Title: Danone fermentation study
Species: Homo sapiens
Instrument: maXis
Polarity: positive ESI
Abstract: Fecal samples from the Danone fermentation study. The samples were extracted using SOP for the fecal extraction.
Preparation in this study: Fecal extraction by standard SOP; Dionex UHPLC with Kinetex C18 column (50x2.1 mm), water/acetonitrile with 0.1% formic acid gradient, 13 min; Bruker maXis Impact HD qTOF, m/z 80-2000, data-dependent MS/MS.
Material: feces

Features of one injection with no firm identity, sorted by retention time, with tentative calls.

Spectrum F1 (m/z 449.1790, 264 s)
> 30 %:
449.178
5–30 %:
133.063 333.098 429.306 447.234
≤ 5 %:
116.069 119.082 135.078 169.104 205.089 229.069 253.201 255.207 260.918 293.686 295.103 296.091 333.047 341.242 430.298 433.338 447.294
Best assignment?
Tentative composition C21H30NaO9+. A better scan would help confirm this.

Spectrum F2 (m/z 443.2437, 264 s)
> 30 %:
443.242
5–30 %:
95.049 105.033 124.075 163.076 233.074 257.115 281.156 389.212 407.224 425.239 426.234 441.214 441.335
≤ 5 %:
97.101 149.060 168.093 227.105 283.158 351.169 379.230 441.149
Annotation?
Tentative composition C26H35O6+.

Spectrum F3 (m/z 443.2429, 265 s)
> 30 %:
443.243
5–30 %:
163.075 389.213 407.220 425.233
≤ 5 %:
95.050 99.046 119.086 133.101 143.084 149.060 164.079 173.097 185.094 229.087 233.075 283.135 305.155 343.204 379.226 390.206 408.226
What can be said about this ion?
Ion formula C26H35O6+; adduct and structure open.

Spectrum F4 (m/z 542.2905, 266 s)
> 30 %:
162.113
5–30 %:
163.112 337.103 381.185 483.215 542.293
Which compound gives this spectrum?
By mass alone: 163.112 C11H15O+, 162.113 C7H16NO3+.

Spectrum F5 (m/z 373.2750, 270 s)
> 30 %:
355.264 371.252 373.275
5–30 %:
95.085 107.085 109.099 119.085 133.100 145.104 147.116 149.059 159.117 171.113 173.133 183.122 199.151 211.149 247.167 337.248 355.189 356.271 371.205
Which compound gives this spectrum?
Tentative composition C24H37O3+. Confidence 0.89.
Annotated peaks: m/z 373.275 precursor; m/z 356.271 C24H36O2+•; m/z 355.264 C24H35O2+ loss of H2O; m/z 173.133 C13H17+; m/z 159.117 C12H15+; m/z 149.059 C9H9O2+; m/z 119.085 C9H11+; m/z 107.085 C8H11+; m/z 95.085 C7H11+

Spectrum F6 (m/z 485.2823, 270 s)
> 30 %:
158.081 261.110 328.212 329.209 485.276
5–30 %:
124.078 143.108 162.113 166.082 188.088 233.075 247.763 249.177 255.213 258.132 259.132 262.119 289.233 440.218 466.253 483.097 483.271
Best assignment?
By mass alone: 162.113 C7H16NO3+, 158.081 C7H12NO3+.

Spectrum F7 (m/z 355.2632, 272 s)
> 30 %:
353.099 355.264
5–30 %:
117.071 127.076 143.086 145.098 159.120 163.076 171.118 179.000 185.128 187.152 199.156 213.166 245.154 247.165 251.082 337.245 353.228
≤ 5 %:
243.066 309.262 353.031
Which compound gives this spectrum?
Tentative composition C24H35O2+.

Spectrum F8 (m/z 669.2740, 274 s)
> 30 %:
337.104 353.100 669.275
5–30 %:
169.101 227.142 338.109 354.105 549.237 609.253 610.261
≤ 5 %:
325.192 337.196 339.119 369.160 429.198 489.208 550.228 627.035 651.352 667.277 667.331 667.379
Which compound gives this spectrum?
Tentative composition C30H46NaO15+. Confidence 0.69.
Annotated peaks: m/z 669.275 precursor; m/z 489.208 C24H34NaO9+; m/z 429.198 C17H33O12+; m/z 339.119 C18H20NaO5+; m/z 169.101 C13H13+

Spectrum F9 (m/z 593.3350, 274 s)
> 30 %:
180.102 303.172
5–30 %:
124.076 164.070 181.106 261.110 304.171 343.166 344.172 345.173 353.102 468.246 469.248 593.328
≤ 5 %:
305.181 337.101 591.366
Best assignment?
[M+H]+ of C33H44N4O6; best candidate, uncertain: Urobilinogen, CCC1=C(C)C(Cc2[nH]c(Cc3[nH]c(CC4NC(=O)C(C)=C4CC)c(C)c3CCC(=O)O)c(CCC(=O)O)c2C)NC1=O. Likely class: Tetrapyrroles and derivatives. Confidence 0.62.
Structure candidates for C33H44N4O6 [M+H]+, most likely first: Urobilinogen, CCC1=C(C)C(Cc2[nH]c(Cc3[nH]c(CC4NC(=O)C(C)=C4CC)c(C)c3CCC(=O)O)c(CCC(=O)O)c2C)NC1=O 62%; CCC1=C(C)C(Cc2[nH]c(Cc3[nH]c(CC4NC(=O)C(CC)=C4C)c(C)c3CCC(=O)O)c(CCC(=O)O)c2C)NC1=O 6%; none of these 32%
Annotated peaks: m/z 593.328 precursor; m/z 353.102 C20H17O6+; m/z 343.166 C19H23N2O4+; m/z 305.181 C12H25N4O5+; m/z 303.172 C20H21N3+•; m/z 261.110 C13H15N3O3+•; m/z 180.102 C10H14NO2+; m/z 164.070 C9H10NO2+; m/z 124.076 C7H10NO+

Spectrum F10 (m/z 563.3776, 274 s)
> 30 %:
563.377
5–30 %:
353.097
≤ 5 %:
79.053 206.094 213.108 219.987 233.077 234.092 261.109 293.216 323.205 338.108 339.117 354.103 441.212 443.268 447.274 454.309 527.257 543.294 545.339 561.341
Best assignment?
Ion formula C27H56NaO10+; adduct and structure open. This ion alone may not settle the call.

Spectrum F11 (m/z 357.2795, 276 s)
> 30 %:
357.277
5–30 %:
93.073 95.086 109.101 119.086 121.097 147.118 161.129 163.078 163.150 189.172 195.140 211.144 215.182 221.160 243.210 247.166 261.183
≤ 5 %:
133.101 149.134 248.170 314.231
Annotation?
Tentative composition C24H37O2+.

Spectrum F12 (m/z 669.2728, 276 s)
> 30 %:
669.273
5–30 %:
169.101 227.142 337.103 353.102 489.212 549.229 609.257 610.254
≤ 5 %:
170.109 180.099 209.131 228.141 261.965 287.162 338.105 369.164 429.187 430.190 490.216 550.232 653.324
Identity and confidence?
Tentative composition C30H46NaO15+.

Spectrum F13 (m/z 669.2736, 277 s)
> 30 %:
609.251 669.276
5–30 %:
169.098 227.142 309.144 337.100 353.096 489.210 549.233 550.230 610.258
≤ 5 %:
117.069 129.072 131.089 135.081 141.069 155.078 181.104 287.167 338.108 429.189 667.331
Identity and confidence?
Tentative composition C30H46NaO15+. A better scan would help confirm this. Confidence 0.80.
Annotated peaks: m/z 669.276 precursor; m/z 610.258 C28H43NaO13+•; m/z 609.251 C28H42NaO13+ loss of C2H4O2; m/z 549.233 C28H37O11+; m/z 489.210 C24H34NaO9+; m/z 429.189 C22H30NaO7+; m/z 227.142 C16H19O+; m/z 135.081 C9H11O+; m/z 117.069 C9H9+

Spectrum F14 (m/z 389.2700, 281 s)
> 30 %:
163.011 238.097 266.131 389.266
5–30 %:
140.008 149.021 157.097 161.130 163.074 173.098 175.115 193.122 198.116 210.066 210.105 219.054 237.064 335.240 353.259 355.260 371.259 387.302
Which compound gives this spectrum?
Losses from the precursor: H2O to 371.259.

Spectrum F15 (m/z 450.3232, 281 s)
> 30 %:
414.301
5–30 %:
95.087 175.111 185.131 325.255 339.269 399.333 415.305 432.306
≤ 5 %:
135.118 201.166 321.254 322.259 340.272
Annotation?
[M+H]+ of C26H43NO5; best candidate, uncertain: glycodeoxycholic acid, CC(CCC(=O)NCC(=O)O)C1CCC2C3CCC4CC(O)CCC4(C)C3CC(O)C12C. A better scan would help confirm this. Confidence 0.52.
Structure candidates for C26H43NO5 [M+H]+, most likely first: glycodeoxycholic acid, CC(CCC(=O)NCC(=O)O)C1CCC2C3CCC4CC(O)CCC4(C)C3CC(O)C12C 52%; none of these 48%
Annotated peaks: m/z 414.301 C26H40NO3+ loss of 2 H2O; m/z 339.269 C24H35O+; m/z 322.259 C16H36NO5+; m/z 135.118 C10H15+
